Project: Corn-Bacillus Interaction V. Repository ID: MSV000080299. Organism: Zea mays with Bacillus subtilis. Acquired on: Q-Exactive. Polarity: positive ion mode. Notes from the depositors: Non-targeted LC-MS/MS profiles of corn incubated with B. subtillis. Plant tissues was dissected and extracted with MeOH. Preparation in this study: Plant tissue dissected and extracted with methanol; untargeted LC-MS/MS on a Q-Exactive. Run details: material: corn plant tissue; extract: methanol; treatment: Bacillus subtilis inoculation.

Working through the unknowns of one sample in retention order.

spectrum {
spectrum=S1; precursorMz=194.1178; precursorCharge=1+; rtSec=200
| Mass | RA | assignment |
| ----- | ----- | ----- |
| 93.070 | 24 | C7H9+ (loss of C4H7NO2) |
| 107.049 | 41 | C7H7O+ (loss of C4H9NO) |
| 113.964 | 144 |  |
| 121.101 | 23 | C9H13+ (loss of C2H3NO2) |
| 131.974 | 75 |  |
| 135.044 | 552 | C8H7O2+ (loss of C3H9N) |
| 136.047 | 46 |  |
| 137.096 | 28 | C9H13O+ (loss of C2H3NO) |
| 150.055 | 66 | C8H8NO2+ (loss of C3H8) |
| 178.050 | 108 |  |
| 194.117 | 1000 | C11H16NO2+ (precursor) |
}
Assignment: Likely formula C11H15NO2 ([M+H]+, ion C11H16NO2+).

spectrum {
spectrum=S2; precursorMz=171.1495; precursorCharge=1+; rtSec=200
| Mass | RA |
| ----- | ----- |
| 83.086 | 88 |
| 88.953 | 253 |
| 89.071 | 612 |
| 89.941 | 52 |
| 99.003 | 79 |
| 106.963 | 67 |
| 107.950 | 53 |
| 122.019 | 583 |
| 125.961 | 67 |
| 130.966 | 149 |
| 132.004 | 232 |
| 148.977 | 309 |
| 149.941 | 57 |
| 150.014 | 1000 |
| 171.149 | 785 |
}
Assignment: Best ion formula, uncertain: C9H19N2O+. The call may need more than this one scan. Much of the strong signal is not assigned to this ion.

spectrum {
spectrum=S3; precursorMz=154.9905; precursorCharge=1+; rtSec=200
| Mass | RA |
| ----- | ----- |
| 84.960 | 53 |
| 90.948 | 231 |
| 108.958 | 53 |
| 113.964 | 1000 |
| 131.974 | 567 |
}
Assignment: Likely inorganic or metal-containing ion.

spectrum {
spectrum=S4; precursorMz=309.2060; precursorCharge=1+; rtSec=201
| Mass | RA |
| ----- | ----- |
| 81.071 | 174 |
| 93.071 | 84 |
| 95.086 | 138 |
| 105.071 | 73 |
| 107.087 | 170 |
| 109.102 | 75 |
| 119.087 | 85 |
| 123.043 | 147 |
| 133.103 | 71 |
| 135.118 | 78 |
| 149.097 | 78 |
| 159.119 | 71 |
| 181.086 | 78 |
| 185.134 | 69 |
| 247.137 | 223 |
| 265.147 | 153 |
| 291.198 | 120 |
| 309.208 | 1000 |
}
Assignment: Best ion formula, uncertain: C18H29O4+. A better scan would help confirm this.

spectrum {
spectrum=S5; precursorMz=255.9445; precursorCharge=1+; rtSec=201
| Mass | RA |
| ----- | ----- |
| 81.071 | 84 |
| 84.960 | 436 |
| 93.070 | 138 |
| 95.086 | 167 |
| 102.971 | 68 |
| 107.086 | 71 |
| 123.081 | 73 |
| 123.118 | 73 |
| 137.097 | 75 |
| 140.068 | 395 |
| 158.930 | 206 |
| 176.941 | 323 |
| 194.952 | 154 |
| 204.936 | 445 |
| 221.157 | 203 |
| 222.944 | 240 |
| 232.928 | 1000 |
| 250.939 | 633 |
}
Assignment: Likely inorganic or metal-containing ion.

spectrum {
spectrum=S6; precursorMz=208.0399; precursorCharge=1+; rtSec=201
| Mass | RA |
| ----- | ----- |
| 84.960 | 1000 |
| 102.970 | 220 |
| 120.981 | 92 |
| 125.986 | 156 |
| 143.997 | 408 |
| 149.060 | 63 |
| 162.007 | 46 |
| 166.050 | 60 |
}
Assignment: Likely calcium adduct ion: CaC7H10N3O2+.

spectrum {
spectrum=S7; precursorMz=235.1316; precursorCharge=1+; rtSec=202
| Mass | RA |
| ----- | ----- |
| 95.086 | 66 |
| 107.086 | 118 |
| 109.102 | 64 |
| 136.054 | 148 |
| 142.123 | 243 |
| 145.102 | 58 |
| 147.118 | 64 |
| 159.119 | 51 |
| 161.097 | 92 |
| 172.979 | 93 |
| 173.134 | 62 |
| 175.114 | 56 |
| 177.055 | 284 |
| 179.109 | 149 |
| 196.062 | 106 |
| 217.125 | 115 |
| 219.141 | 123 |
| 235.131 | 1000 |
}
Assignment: Fragments with one fitting formula: 95.086 C7H11+.

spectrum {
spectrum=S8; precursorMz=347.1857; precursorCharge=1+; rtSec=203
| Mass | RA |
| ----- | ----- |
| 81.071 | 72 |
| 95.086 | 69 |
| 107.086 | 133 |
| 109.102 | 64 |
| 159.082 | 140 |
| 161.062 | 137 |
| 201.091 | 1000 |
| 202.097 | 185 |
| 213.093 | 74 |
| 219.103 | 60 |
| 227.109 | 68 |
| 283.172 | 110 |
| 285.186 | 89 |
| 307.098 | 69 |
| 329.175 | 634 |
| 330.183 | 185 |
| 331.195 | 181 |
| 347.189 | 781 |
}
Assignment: Precursor loses H2O to 329.175. Fragments with one fitting formula: 109.102 C8H13+, 107.086 C8H11+, 95.086 C7H11+, 81.071 C6H9+.

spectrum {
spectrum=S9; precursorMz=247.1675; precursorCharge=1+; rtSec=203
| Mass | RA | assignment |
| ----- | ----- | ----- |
| 124.087 | 1000 | C6H10N3+ (loss of C6H9N3) |
| 125.091 | 83 |  |
| 203.107 | 112 |  |
| 231.141 | 41 |  |
}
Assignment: Best ion formula, uncertain: C12H19N6+. A better scan would help confirm this.

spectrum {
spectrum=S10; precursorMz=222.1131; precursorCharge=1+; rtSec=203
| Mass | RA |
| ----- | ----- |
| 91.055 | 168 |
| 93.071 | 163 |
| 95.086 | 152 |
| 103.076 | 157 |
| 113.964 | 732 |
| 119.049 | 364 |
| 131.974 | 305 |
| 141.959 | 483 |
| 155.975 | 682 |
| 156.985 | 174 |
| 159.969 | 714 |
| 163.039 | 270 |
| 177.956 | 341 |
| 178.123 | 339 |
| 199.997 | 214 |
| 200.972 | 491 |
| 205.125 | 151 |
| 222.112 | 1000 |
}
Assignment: Composition C12H16NO3+; not identified further. A better scan would help confirm this. Much of the strong signal is not assigned to this ion.

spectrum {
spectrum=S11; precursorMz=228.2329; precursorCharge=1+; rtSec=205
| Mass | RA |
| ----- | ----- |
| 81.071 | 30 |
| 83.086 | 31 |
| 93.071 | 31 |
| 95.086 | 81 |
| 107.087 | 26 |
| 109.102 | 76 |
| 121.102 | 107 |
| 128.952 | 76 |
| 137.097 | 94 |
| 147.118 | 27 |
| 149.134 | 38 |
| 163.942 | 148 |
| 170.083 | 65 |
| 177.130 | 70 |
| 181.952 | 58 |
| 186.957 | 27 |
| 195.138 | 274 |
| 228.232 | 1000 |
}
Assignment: Best ion formula, uncertain: C14H30NO+. A better scan would help confirm this.

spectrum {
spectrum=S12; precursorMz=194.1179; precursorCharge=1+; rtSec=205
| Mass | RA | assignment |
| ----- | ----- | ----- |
| 107.049 | 38 | C7H7O+ (loss of C4H9NO) |
| 113.964 | 118 |  |
| 131.974 | 70 |  |
| 135.044 | 555 | C8H7O2+ (loss of C3H9N) |
| 136.048 | 60 |  |
| 150.055 | 62 | C8H8NO2+ (loss of C3H8) |
| 178.050 | 103 |  |
| 194.118 | 1000 | C11H16NO2+ (precursor) |
}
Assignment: Likely formula C11H15NO2 ([M+H]+, ion C11H16NO2+).

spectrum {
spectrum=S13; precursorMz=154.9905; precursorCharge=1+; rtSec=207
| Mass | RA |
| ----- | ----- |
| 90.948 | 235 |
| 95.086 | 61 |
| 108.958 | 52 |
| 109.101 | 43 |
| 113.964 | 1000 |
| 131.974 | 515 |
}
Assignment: Likely inorganic or metal-containing ion.

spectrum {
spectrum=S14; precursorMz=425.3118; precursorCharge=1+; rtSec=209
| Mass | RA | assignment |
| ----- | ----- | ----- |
| 99.082 | 43 |  |
| 115.075 | 64 | C6H11O2+ |
| 117.091 | 1000 | C6H13O2+ |
| 118.094 | 79 |  |
| 175.133 | 251 | C9H19O3+ |
| 232.931 | 43 |  |
| 233.179 | 52 |  |
}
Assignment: Tentatively PPG (7), CC(O)COC(C)COC(C)COC(C)COC(C)COC(C)COC(C)CO (C21H44O8, [M+H]+). Likely class: Organooxygen compounds.
Candidates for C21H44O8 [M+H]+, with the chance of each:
- PPG (7), CC(O)COC(C)COC(C)COC(C)COC(C)COC(C)COC(C)CO, p=68%
- CC(O)COCC(C)OCC(C)OCC(C)OCC(C)OCC(C)OCC(C)O, p=7%
- OCCCOCCCOCCCOCCCOCCCOCCCOCCCO, p=6%
- something else, p=19%

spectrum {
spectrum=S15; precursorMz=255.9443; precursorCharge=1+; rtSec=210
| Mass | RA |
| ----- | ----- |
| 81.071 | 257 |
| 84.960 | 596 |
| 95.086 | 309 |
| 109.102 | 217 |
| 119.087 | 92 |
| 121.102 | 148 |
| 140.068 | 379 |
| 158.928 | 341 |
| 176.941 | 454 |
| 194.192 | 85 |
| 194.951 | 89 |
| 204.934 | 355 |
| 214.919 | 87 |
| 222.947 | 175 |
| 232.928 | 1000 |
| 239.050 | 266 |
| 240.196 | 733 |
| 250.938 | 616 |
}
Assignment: Likely inorganic or metal-containing ion.
